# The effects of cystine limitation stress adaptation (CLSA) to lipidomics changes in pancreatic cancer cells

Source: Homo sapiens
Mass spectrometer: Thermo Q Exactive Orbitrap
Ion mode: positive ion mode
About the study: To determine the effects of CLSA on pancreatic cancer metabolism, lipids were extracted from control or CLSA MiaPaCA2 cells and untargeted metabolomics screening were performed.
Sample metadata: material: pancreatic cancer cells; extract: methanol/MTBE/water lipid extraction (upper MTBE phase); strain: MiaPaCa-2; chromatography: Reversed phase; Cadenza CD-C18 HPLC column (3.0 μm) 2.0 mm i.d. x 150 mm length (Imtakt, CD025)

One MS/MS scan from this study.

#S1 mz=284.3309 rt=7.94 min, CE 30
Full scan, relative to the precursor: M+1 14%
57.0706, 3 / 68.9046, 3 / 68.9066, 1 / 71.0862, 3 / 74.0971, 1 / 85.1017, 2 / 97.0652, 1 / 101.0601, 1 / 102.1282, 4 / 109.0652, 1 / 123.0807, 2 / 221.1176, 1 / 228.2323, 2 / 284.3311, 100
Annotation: Ion formula probably C19H42N+.
